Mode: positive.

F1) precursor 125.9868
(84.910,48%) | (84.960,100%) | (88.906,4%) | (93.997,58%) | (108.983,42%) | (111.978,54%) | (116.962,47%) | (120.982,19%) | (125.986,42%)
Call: Likely inorganic or metal-containing ion. A better scan would help confirm this. Eluted at 1.8 min.

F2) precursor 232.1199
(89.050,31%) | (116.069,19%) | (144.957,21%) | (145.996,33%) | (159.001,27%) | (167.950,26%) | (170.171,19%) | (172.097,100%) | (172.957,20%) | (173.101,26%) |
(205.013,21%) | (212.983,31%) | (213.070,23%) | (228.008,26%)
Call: Tentative composition C10H18NO5+. A better scan would help confirm this. Some main peaks are unassigned, so the spectrum may be mixed. Eluted at 2.1 min.

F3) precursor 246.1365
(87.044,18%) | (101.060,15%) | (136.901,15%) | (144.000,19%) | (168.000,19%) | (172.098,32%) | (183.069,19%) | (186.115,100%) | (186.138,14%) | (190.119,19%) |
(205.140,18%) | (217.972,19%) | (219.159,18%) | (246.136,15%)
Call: Precursor loses C2H4O2 to 186.115. Formula: undetermined. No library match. Eluted at 2.5 min.

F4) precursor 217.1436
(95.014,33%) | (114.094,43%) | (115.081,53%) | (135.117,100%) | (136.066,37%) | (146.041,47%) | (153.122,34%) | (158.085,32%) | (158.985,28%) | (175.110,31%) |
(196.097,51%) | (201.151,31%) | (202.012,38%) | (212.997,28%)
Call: Likely formula C11H20O4 ([M+H]+, ion C11H21O4+). Some main peaks are unassigned, so the spectrum may be mixed. Eluted at 4.0 min.

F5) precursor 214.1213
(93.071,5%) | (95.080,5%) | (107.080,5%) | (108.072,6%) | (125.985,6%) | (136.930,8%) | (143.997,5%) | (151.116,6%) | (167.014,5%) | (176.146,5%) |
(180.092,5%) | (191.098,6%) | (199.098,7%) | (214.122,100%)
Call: The ion is C12H17NNaO+. Another ion of the same compound would help confirm this. Eluted at 4.4 min.

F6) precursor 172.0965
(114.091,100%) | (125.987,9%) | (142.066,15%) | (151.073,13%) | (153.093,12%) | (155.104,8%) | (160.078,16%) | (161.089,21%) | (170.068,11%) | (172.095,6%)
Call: Tentative composition C8H14NO3+. Eluted at 4.5 min.
Annotated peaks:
  114.091 C6H12NO+ (C2H2O2 lost)
  172.095 C8H14NO3+ (precursor)

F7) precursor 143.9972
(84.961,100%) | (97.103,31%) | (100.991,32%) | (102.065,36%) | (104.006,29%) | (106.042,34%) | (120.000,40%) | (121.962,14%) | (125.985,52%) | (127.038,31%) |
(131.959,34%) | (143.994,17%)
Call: Likely inorganic or metal-containing ion. A better scan would help confirm this. Eluted at 4.7 min.

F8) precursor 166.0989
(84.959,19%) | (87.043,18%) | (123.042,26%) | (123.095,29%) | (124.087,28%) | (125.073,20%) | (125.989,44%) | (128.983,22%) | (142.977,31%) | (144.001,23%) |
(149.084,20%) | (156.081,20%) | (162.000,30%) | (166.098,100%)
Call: Tentative composition C8H12N3O+. A better scan would help confirm this. Some main peaks are unassigned, so the spectrum may be mixed. Eluted at 4.9 min.

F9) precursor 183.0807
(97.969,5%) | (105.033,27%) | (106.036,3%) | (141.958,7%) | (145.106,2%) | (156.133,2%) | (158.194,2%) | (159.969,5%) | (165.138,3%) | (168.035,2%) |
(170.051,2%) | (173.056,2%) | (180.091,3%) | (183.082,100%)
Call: [M+H]+ of C13H10O; best candidate, uncertain: Benzophenone, O=C(c1ccccc1)c1ccccc1. Eluted at 5.0 min.
Annotated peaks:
  105.033 C7H5O+ (C6H6 lost)
  183.082 C13H11O+ (precursor)
Ranked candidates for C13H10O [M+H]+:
  Benzophenone, O=C(c1ccccc1)c1ccccc1: 57%
  something else: 43%

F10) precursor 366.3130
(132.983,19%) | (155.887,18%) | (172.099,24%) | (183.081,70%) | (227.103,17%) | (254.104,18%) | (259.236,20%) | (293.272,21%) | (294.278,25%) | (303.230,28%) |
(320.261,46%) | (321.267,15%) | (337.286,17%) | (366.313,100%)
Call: Candidate ion formulas, none certain: C21H40N3O2+, score 0.16. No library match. Eluted at 5.1 min.

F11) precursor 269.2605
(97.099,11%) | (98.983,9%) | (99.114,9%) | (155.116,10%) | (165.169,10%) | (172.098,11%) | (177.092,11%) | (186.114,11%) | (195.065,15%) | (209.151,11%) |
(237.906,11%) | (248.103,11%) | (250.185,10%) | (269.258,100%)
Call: Formula: undetermined. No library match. Eluted at 5.1 min.

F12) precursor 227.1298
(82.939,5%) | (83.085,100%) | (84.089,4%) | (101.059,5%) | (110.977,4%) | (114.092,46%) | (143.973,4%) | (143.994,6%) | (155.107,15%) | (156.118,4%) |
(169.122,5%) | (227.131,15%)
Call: Tentative composition C12H19O4+. Eluted at 5.3 min.
Annotated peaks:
  83.085 C6H11+
  101.059 C5H9O2+
  155.107 C9H15O2+ (C3H4O2 lost)
  169.122 C10H17O2+ (C2H2O2 lost)
  227.131 C12H19O4+ (precursor)
Ranked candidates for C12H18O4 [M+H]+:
  1,6-Bis(acryloyloxy)hexane, C=CC(=O)OCCCCCCOC(=O)C=C: 10%
  (3-methyl-5-prop-2-enoyloxypentyl) prop-2-enoate, C=CC(=O)OCCC(C)CCOC(=O)C=C: 4%
  something else: 86%

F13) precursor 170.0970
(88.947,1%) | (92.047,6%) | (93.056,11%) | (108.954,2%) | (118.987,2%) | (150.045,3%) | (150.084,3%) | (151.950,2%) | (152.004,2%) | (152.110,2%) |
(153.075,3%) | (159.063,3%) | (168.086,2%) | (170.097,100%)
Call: The ion is C12H12N+. Eluted at 5.4 min.

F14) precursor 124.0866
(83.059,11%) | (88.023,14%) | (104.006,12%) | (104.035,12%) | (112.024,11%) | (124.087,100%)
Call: Tentative composition C6H10N3+. A better scan would help confirm this. Eluted at 5.7 min.

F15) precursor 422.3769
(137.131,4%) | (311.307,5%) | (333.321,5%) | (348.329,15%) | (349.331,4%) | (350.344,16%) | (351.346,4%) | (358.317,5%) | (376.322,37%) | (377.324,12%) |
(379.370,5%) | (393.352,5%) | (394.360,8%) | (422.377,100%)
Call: Precursor loses HNCO to 379.370. Candidate ion formulas, none certain: C25H48N3O2+, score 0.54. If right, neutral C25H47N3O2, [M+H]+. Assuming C25H48N3O2+: assigned ions: 393.352 C24H45N2O2+, 379.370 C24H47N2O+, 376.322 C24H42NO2+, 350.344 C23H44NO+, 348.329 C23H42NO+, 311.307 C19H39N2O+. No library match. Eluted at 6.1 min.

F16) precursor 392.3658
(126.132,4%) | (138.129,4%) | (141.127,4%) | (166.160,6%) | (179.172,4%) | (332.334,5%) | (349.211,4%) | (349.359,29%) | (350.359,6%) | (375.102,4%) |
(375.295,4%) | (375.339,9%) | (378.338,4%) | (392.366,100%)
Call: Precursor loses NH3 to 375.339, HNCO to 349.359. Candidate ion formulas, none certain: C24H46N3O+, score 0.87. If right, neutral C24H45N3O, [M+H]+. Assuming C24H46N3O+: main product ions: 375.339 C24H43N2O+, 349.359 C23H45N2+, 332.334 C23H42N+, 166.160 C11H20N+, 141.127 C9H17O+, 138.129 C9H16N+. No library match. Eluted at 6.1 min.

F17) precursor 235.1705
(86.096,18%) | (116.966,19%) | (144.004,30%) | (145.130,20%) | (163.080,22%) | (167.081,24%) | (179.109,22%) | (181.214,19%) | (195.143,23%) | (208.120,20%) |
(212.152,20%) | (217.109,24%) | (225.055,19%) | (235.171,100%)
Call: Precursor loses C4H8 to 179.109. Formula: undetermined. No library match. Eluted at 6.1 min.

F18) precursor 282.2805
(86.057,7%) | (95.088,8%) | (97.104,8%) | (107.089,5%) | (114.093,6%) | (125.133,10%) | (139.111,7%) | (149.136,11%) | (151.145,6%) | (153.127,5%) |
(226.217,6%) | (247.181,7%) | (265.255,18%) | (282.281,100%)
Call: The ion is C18H36NO+. Eluted at 6.1 min.

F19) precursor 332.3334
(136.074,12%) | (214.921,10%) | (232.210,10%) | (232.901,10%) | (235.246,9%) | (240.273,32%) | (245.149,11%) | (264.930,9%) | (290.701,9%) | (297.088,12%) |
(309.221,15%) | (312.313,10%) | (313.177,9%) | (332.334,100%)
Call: Tentative composition C23H42N+. Eluted at 6.2 min.

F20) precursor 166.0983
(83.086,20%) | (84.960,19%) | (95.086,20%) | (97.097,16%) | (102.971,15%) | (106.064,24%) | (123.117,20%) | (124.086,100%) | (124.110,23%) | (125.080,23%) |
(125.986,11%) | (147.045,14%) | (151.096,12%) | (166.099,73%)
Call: Likely formula C8H11N3O ([M+H]+, ion C8H12N3O+). A better scan would help confirm this. Eluted at 6.3 min.
Annotated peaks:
  83.086 C6H11+ (C2HN3O lost)
  95.086 C7H11+ (CHN3O lost)
  106.064 C7H8N+ (CH4N2O lost)
  124.086 C6H10N3+ (C2H2O lost)
  166.099 C8H12N3O+ (precursor)
Ranked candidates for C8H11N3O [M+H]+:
  N-(4,6-dimethylpyrimidin-2-yl)acetamide, CC(=O)Nc1nc(C)cc(C)n1: 30%
  something else: 70%

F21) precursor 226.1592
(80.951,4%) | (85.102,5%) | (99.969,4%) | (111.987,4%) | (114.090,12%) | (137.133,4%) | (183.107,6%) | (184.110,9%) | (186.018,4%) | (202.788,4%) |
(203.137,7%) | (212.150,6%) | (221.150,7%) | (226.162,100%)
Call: Tentative composition C16H20N+. A better scan would help confirm this. Eluted at 6.8 min.

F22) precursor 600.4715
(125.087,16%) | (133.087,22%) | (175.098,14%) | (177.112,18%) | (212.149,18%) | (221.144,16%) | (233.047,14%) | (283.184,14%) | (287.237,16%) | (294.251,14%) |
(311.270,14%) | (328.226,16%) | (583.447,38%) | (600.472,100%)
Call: Tentative composition C30H66NO10+. The call may need more than this one scan. Eluted at 6.8 min.

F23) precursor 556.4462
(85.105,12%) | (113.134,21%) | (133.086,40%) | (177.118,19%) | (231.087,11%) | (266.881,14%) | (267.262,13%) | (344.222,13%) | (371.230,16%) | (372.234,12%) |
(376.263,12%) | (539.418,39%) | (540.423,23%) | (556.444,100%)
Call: Likely formula C28H58O9 ([M+NH4]+, ion C28H62NO9+). Eluted at 6.8 min.

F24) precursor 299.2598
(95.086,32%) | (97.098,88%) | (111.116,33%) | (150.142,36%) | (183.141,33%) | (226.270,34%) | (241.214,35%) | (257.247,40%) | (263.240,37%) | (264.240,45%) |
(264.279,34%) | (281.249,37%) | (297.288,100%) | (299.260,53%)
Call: Tentative composition C18H35O3+. Some main peaks are unassigned, so the spectrum may be mixed. Eluted at 7.0 min.

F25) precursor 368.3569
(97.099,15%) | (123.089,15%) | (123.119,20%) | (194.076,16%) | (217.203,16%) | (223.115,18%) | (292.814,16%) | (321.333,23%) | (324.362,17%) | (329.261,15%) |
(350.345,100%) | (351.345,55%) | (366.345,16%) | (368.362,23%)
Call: Precursor loses H2O to 350.345. By mass alone: 123.119 C9H15+. Formula: undetermined. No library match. Eluted at 7.0 min.

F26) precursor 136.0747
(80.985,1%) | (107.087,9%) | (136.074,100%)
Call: Tentative composition C6H11NNaO+. A better scan would help confirm this. Eluted at 7.1 min.

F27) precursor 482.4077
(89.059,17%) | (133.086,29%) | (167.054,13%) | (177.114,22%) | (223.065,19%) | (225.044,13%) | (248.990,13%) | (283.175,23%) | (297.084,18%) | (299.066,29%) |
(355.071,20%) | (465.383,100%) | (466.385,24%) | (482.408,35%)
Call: The ion is C25H56NO7+. A better scan would help confirm this. Eluted at 7.2 min.

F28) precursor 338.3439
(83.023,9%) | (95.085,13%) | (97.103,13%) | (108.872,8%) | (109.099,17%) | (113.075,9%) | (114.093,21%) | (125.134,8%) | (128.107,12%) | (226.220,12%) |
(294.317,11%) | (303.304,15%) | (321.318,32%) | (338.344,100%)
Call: Likely formula C22H43NO ([M+H]+, ion C22H44NO+). Eluted at 7.3 min.

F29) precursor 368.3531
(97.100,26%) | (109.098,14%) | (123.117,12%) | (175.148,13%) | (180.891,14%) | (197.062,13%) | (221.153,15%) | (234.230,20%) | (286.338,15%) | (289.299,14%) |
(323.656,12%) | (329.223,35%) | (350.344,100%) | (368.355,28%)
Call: Tentative composition C23H46NO2+. Eluted at 7.5 min.

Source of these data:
MS platform: maXis
Run details: run type: blank; method: C18 reversed-phase, positive mode, maXis
Data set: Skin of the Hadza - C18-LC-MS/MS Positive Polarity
